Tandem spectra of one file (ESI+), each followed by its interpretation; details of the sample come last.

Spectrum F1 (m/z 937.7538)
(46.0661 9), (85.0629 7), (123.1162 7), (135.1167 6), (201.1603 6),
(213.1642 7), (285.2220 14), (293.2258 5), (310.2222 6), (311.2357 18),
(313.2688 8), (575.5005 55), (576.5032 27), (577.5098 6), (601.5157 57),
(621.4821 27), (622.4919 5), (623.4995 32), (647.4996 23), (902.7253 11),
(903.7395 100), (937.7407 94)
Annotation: Small ions: 135.1167 C10H15+, 123.1162 C9H15+, 46.0661 C2H8N+.

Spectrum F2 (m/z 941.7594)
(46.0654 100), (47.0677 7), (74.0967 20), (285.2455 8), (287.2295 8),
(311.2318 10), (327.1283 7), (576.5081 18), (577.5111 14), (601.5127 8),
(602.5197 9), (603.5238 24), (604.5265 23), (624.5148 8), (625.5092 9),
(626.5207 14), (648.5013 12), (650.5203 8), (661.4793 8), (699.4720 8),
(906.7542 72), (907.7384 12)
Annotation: Small ions: 74.0967 C4H12N+, 46.0654 C2H8N+.

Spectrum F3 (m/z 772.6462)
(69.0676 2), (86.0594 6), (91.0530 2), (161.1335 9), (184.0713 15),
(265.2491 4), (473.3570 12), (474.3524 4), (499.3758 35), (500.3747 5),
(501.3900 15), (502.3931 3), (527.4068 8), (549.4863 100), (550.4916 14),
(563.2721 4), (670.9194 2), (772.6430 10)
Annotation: Best ion formula, uncertain: C48H86NO6+.
Peaks: m/z 499.3758 C32H51O4+ | m/z 500.3747 C31H50NO4+ | m/z 501.3900 C32H53O4+ | m/z 527.4068 C34H55O4+ | m/z 549.4863 C35H65O4+ | m/z 772.6430 precursor

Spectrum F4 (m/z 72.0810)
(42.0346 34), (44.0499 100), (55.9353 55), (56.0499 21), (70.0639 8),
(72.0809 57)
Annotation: Best ion formula, uncertain: C4H10N+.
Peaks: m/z 42.0346 C2H4N+ | m/z 44.0499 C2H6N+ | m/z 56.0499 C3H6N+ | m/z 72.0809 precursor

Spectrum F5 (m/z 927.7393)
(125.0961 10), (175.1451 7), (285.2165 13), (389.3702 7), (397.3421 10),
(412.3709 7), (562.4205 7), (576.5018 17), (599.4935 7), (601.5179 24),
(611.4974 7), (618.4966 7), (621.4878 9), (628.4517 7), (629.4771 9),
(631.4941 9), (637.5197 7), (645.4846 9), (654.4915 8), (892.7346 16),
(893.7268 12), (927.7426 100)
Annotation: Best ion formula, uncertain: C61H99O6+.
Peaks: m/z 125.0961 C8H13O+ | m/z 601.5179 C39H69O4+ | m/z 611.4974 C40H67O4+ | m/z 621.4878 C41H65O4+ | m/z 629.4771 C39H65O6+ | m/z 631.4941 C39H67O6+ | m/z 637.5197 C42H69O4+ | m/z 645.4846 C43H65O4+ | m/z 927.7426 precursor

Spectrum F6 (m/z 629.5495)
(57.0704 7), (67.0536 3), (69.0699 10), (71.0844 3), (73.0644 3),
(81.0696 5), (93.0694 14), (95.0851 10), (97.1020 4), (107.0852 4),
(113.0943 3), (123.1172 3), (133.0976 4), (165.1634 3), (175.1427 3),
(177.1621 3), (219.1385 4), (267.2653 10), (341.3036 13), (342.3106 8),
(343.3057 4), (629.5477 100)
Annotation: Small ions: 165.1634 C12H21+, 123.1172 C9H15+, 107.0852 C8H11+, 97.1020 C7H13+, 95.0851 C7H11+, 93.0694 C7H9+, 81.0696 C6H9+, 71.0844 C5H11+, 69.0699 C5H9+, 57.0704 C4H9+.

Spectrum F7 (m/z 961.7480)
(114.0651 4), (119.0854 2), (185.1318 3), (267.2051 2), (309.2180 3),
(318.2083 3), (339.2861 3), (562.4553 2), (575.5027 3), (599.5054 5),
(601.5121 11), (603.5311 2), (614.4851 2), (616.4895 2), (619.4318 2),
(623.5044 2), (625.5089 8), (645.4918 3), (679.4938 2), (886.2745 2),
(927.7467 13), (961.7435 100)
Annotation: Best ion formula, uncertain: C61H101O8+.

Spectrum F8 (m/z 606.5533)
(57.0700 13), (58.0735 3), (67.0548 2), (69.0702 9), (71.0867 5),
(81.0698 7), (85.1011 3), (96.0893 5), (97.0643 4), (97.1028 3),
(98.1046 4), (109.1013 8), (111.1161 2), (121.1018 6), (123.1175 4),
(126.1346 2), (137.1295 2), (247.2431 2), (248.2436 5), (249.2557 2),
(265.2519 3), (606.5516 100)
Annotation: Small ions: 123.1175 C9H15+, 121.1018 C9H13+, 111.1161 C8H15+, 109.1013 C8H13+, 85.1011 C6H13+, 81.0698 C6H9+, 71.0867 C5H11+, 69.0702 C5H9+, 67.0548 C5H7+, 57.0700 C4H9+.

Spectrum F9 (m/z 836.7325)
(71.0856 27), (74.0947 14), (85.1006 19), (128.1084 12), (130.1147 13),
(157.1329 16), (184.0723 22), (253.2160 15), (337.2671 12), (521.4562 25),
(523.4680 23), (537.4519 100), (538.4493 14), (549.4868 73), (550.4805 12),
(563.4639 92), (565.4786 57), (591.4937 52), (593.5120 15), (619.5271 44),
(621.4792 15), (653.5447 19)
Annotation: Best ion formula, uncertain: C51H98NO7+.
Peaks: m/z 71.0856 C5H11+ | m/z 85.1006 C6H13+ | m/z 253.2160 C16H29O2+ | m/z 521.4562 C33H61O4+ | m/z 523.4680 C33H63O4+ | m/z 537.4519 C33H61O5+ | m/z 538.4493 C32H60NO5+ | m/z 549.4868 C35H65O4+ | m/z 550.4805 C34H64NO4+ | m/z 563.4639 C35H63O5+ | m/z 565.4786 C35H65O5+ | m/z 591.4937 C37H67O5+ | m/z 593.5120 C37H69O5+ | m/z 619.5271 C39H71O5+

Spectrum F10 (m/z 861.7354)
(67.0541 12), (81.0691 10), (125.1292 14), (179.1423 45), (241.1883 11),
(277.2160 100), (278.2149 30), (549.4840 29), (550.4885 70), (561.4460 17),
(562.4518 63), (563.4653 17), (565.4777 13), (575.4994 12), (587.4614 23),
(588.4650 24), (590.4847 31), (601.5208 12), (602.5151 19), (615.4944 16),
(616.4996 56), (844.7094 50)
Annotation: Precursor loses NH3 to 844.7094. Small ions: 67.0541 C5H7+.

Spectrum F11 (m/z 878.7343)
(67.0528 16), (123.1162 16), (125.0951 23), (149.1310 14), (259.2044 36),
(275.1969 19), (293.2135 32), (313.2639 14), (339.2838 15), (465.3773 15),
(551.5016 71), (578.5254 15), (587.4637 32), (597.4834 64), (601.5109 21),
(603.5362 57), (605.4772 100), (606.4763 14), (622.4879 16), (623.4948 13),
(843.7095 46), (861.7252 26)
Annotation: Small ions: 123.1162 C9H15+.

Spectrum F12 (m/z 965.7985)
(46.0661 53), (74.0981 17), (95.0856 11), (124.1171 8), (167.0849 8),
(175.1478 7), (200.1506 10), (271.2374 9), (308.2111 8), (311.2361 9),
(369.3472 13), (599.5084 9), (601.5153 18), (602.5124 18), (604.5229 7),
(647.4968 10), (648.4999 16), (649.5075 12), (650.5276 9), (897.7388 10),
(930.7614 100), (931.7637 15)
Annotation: Precursor loses H2O + NH3 to 930.7614, C5H8 to 897.7388. Small ions: 95.0856 C7H11+, 46.0661 C2H8N+.

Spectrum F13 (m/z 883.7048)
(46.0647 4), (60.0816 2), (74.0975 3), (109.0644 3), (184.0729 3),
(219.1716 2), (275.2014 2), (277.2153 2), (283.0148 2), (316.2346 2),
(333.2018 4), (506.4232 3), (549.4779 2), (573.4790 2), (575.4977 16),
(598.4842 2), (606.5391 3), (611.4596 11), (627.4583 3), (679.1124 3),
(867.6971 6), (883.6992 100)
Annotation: Small ions: 74.0975 C4H12N+, 60.0816 C3H10N+, 46.0647 C2H8N+.

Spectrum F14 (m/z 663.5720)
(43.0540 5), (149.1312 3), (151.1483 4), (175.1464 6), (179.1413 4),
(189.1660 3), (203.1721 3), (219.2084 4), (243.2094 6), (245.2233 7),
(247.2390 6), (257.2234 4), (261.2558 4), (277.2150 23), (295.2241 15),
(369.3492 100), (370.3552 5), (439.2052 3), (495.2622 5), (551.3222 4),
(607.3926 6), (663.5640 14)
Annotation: Ion C45H75O3+, likely [M+H]+ of C45H74O3; structure open. Class: Steroids and steroid derivatives.
Peaks: m/z 43.0540 C3H7+ | m/z 175.1464 C13H19+ | m/z 243.2094 C18H27+ | m/z 277.2150 C18H29O2+ | m/z 295.2241 C18H31O3+ | m/z 369.3492 C27H45+ | m/z 663.5640 precursor
Candidates for C45H74O3 [M+H]+, with the chance of each: CCCCCc1oc(CCCCCCC(=O)OC2CCC3(C)C(=CCC4C3CCC3(C)C(C(C)CCCC(C)C)CCC43)C2)c(C)c1C (0.14) | none of these (0.86)

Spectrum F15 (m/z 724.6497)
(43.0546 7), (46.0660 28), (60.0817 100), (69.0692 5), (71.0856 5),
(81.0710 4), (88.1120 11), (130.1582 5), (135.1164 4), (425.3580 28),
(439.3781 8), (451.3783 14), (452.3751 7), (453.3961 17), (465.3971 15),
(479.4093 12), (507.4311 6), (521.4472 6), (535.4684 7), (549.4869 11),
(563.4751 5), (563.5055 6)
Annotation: Small ions: 88.1120 C5H14N+, 60.0817 C3H10N+, 46.0660 C2H8N+, 43.0546 C3H7+.

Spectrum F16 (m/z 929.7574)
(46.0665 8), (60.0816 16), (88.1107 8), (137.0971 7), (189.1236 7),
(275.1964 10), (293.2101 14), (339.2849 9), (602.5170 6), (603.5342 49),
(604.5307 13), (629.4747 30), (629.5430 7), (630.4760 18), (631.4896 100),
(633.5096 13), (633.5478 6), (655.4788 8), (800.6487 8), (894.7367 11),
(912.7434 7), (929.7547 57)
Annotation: Best ion formula, uncertain: C61H101O6+.
Peaks: m/z 137.0971 C9H13O+ | m/z 293.2101 C18H29O3+ | m/z 603.5342 C39H71O4+ | m/z 629.4747 C39H65O6+ | m/z 631.4896 C39H67O6+ | m/z 633.5096 C39H69O6+ | m/z 633.5478 C40H73O5+ | m/z 929.7547 precursor

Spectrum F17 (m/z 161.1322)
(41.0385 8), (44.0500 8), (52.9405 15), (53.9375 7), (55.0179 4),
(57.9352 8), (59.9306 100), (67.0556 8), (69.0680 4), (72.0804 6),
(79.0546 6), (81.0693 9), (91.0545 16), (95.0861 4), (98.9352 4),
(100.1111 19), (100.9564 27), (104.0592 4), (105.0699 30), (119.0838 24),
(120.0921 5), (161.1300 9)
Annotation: Best ion formula, uncertain: C12H17+. Some main peaks are unassigned, so the spectrum may be mixed.

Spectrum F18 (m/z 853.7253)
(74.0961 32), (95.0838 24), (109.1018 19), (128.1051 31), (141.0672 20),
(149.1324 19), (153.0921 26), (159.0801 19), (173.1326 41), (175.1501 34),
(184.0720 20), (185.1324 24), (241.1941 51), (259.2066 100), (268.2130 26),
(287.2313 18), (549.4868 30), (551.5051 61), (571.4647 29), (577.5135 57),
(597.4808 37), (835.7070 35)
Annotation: Best ion formula, uncertain: C55H97O6+.
Peaks: m/z 109.1018 C8H13+ | m/z 149.1324 C11H17+ | m/z 159.0801 C11H11O+ | m/z 173.1326 C13H17+ | m/z 185.1324 C14H17+ | m/z 241.1941 C18H25+ | m/z 259.2066 C18H27O+ | m/z 549.4868 C35H65O4+ | m/z 551.5051 C35H67O4+ | m/z 577.5135 C37H69O4+

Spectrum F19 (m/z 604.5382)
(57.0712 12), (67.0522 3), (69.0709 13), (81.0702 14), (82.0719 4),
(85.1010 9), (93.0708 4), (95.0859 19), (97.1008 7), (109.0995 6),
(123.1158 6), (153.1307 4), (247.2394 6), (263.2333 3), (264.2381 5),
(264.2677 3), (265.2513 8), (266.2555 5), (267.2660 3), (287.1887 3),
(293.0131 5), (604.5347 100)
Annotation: Small ions: 97.1008 C7H13+, 95.0859 C7H11+, 93.0708 C7H9+, 85.1010 C6H13+, 81.0702 C6H9+, 69.0709 C5H9+.

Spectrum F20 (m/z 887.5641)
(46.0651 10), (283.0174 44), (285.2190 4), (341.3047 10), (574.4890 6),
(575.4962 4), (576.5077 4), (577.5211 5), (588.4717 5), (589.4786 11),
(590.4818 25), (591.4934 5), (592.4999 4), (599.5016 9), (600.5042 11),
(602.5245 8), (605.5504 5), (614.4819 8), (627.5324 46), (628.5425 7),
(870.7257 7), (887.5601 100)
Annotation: Small ions: 46.0651 C2H8N+.

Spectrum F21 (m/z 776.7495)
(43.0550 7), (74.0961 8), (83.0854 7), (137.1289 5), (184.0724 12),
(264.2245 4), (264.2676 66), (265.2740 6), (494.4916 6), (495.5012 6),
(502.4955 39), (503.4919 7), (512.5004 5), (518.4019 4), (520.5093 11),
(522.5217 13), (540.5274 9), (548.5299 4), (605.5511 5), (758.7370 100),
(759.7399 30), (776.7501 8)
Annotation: [M+H]+ of C50H97NO4; a weak lead is CCCCCCCCCCCCCC=CC(O)C(COC(=O)CCCCCCCCCCCCCCC)NC(=O)CCCCCCCCCCCCCCC or something close to it. Class: Fatty Acyls.
Peaks: m/z 43.0550 C3H7+ | m/z 74.0961 C4H12N+ | m/z 83.0854 C6H11+ | m/z 264.2676 C18H34N+ | m/z 494.4916 C32H64NO2+ | m/z 502.4955 C34H64NO+ | m/z 512.5004 C32H66NO3+ | m/z 520.5093 C34H66NO2+ | m/z 522.5217 C34H68NO2+ | m/z 605.5511 C39H73O4+ | m/z 758.7370 C50H96NO3+ | m/z 776.7501 precursor
Candidates for C50H97NO4 [M+H]+, with the chance of each: CCCCCCCCCCCCCC=CC(O)C(COC(=O)CCCCCCCCCCCCCCC)NC(=O)CCCCCCCCCCCCCCC (0.61) | CCCCCCCCCCCCCC=CC(O)C(CO)N(C(=O)CCCCCCCCCCCCCCC)C(=O)CCCCCCCCCCCCCCC (0.04) | none of these (0.35)

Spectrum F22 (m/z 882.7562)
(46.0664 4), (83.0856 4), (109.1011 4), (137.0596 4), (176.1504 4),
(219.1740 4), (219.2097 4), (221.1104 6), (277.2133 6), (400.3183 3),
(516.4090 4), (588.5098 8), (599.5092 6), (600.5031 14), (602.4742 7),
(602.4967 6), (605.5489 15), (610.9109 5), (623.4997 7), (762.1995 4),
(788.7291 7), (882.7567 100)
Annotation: Best ion formula, uncertain: C56H100NO6+. Class: Glycerolipids.
Peaks: m/z 83.0856 C6H11+ | m/z 109.1011 C8H13+ | m/z 137.0596 C8H9O2+ | m/z 219.1740 C15H23O+ | m/z 219.2097 C16H27+ | m/z 400.3183 C26H42NO2+ | m/z 602.4742 C37H64NO5+ | m/z 605.5489 C39H73O4+ | m/z 623.4997 C41H67O4+ | m/z 788.7291 C54H94NO2+ | m/z 882.7567 precursor

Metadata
Source: Homo sapiens
Mass spectrometer: 6545 Q-TOF LC/MS
Data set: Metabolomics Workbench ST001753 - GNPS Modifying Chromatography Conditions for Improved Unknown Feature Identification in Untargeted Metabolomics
